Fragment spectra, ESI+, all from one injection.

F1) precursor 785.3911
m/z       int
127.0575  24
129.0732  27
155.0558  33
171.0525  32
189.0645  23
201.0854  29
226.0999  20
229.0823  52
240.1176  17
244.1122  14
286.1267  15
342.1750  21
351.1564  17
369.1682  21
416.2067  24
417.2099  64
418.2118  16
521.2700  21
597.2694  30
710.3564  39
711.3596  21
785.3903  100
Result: Losses from the precursor: C2H5NO2 to 710.3564. Formula: undetermined. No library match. Elutes at 2.7 min.

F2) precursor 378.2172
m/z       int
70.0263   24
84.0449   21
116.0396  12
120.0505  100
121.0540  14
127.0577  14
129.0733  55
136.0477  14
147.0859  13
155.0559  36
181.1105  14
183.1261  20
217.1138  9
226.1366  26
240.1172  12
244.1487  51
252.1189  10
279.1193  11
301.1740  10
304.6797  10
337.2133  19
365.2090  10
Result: Fragments with one fitting formula: 84.0449 C4H6NO+. Formula: undetermined. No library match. Elutes at 2.8 min.

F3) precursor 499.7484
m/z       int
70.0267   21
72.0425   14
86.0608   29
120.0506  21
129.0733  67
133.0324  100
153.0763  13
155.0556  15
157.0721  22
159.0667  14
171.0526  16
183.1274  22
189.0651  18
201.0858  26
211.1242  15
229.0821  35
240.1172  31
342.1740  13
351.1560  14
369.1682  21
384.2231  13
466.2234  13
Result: Fragments with one fitting formula: 159.0667 C8H7N4+. Formula: undetermined. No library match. Elutes at 2.8 min.

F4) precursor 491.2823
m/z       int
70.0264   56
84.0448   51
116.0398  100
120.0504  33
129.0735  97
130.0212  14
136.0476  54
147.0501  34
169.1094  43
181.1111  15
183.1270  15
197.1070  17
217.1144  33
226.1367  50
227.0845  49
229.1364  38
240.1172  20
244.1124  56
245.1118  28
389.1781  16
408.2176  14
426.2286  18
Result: Fragments with one fitting formula: 84.0448 C4H6NO+. Formula: undetermined. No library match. Elutes at 2.9 min.

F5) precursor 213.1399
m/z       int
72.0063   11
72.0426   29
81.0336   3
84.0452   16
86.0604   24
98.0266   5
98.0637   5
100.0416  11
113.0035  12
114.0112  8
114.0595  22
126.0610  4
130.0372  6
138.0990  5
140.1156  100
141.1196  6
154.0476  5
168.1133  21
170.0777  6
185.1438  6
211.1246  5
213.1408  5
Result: Formula: undetermined. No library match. Elutes at 3.0 min.

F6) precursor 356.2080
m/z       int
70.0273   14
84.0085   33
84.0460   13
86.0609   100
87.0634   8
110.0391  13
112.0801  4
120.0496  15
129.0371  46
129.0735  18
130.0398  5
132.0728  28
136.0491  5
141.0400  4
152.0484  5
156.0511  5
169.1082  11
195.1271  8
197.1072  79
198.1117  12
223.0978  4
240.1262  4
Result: Fragments with one fitting formula: 169.1082 C7H13N4O+, 84.0085 C3H2NO2+. Formula: undetermined. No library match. Elutes at 3.1 min.

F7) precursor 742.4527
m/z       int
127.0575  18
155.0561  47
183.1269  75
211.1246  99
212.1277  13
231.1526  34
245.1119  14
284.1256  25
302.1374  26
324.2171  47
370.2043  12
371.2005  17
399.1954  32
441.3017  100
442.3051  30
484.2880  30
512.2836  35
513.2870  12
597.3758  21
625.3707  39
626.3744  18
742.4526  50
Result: Ion formula probably C38H60N7O8+. This spectrum alone may not be enough to confirm it. Elutes at 3.5 min.
Candidates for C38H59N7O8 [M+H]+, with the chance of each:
11% CCC(C)C(NC(=O)C(NC(=O)C1CCCN1C(=O)C(Cc1ccccc1)NC(=O)C1CCCN1C(=O)CN)C(C)CC)C(=O)NC(C(=O)O)C(C)C
6% CCC(C)C(NC(=O)C1CCCN1C(=O)C(Cc1ccccc1)NC(=O)C1CCCN1C(=O)CN)C(=O)NC(CC(C)C)C(=O)NC(C(=O)O)C(C)C
83% something else
Peak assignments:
742.4526 precursor
625.3707 C33H49N6O6+
597.3758 C32H49N6O5+
512.2836 C22H38N7O7+
484.2880 C21H38N7O6+
399.1954 C27H27O3+
371.2005 C26H27O2+
370.2043 C11H28N7O7+
302.1374 C15H18N4O3+•
284.1256 C13H14N7O+
245.1119 C8H15N5O4+•
155.0561 C5H7N4O2+

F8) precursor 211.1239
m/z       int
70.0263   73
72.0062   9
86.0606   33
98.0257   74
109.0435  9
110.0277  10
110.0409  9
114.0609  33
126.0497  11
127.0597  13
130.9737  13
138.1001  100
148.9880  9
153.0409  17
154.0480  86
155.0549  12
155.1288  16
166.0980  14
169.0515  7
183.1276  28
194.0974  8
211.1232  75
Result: Losses from the precursor: CO to 183.1276. Formula: undetermined. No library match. Elutes at 4.0 min.

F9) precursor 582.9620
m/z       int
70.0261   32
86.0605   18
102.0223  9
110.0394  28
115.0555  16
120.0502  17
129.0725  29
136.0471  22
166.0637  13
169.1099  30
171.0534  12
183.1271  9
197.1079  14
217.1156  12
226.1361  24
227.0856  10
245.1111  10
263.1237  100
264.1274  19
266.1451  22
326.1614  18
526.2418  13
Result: Fragments with one fitting formula: 86.0605 C4H8NO+. Formula: undetermined. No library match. Elutes at 4.0 min.

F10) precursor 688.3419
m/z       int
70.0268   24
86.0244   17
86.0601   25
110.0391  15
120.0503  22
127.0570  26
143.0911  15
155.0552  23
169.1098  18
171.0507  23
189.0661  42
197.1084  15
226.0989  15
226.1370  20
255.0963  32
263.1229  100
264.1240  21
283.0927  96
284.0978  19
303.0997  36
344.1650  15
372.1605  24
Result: Fragments with one fitting formula: 86.0601 C4H8NO+. Formula: undetermined. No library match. Elutes at 4.1 min.

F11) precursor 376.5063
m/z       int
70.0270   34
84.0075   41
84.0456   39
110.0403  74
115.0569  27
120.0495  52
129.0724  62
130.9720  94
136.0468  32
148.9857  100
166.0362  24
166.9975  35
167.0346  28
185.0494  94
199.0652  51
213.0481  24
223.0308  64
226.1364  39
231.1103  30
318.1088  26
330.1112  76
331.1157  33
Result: Reads as inorganic or metal-containing ion. This scan alone may not settle the call. Elutes at 4.1 min.

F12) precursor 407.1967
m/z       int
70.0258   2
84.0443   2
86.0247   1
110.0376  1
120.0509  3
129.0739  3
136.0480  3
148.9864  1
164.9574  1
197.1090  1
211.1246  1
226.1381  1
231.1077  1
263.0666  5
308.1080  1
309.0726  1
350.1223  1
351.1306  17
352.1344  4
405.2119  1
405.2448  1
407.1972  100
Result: Fragments with one fitting formula: 84.0443 C4H6NO+. Formula: undetermined. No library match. Elutes at 4.1 min.

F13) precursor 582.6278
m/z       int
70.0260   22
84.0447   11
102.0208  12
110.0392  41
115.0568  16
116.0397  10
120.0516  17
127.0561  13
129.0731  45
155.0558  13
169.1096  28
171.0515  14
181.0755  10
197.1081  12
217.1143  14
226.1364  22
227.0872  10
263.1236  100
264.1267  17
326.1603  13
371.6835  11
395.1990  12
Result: Fragments with one fitting formula: 84.0447 C4H6NO+. Formula: undetermined. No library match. Elutes at 4.1 min.

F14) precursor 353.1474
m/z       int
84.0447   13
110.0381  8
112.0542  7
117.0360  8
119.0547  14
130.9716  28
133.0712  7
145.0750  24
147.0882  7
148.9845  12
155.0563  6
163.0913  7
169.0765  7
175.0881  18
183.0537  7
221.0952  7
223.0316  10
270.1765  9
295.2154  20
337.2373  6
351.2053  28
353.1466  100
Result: Ion formula probably C18H22N2NaO4+. This scan alone may not settle the call. Elutes at 4.2 min.

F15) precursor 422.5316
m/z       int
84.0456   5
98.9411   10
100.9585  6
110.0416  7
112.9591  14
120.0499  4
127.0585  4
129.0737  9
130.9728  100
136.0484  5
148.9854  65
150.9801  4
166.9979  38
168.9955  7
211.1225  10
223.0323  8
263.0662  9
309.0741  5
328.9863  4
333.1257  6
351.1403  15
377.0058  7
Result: Reads as inorganic or metal-containing ion. Elutes at 4.3 min.

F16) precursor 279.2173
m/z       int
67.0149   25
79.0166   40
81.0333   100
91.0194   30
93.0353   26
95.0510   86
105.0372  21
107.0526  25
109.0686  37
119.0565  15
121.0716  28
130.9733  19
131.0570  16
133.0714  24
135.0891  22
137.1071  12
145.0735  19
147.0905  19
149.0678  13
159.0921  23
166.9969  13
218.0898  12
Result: Fragments with one fitting formula: 137.1071 C8H13N2+. Formula: undetermined. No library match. Elutes at 4.3 min.

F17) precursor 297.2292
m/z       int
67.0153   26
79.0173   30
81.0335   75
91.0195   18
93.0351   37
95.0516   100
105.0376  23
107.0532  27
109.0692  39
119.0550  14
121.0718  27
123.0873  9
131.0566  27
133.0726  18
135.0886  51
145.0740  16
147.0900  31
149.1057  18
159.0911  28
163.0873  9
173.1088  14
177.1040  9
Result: Fragments with one fitting formula: 81.0335 C5H5O+, 79.0173 C5H3O+. Formula: undetermined. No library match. Elutes at 4.3 min.

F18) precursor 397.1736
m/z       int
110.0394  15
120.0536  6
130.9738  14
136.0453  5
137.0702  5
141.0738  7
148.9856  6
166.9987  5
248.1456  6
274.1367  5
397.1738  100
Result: Ion formula probably C20H26N2NaO5+. This scan alone may not settle the call. Elutes at 4.6 min.

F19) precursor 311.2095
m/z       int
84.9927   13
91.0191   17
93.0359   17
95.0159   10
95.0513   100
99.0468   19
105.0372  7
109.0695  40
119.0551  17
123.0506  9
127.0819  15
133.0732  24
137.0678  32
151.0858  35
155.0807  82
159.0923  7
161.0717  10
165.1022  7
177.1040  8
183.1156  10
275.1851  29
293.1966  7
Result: Fragments with one fitting formula: 165.1022 C9H13N2O+. Formula: undetermined. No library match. Elutes at 4.7 min.

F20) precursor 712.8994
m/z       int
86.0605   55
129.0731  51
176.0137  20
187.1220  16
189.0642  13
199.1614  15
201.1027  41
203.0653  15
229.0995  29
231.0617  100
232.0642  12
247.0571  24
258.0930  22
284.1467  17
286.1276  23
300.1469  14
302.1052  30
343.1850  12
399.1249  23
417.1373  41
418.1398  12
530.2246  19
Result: Fragments with one fitting formula: 86.0605 C4H8NO+. Formula: undetermined. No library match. Elutes at 4.7 min.

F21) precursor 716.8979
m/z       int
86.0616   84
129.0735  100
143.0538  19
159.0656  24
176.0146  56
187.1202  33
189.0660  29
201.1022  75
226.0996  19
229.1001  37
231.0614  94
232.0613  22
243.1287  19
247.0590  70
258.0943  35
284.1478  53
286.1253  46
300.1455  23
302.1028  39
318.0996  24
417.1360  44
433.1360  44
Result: Fragments with one fitting formula: 159.0656 C7H11O4+. Formula: undetermined. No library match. Elutes at 4.9 min.

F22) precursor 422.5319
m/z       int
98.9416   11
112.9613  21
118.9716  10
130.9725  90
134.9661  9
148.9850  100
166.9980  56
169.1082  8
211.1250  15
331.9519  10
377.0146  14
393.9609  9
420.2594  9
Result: Reads as inorganic or metal-containing ion. Elutes at 5.1 min.

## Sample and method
Source given for the study: Skin microbe isolates
Mass spectrometer: impact HD
This injection: medium: TSB; extract: SPE HLB, 100% MeOH elution; setting: human skin isolate; material: culture extract of skin isolate
Data set: Human Skin Microbiome Isolates
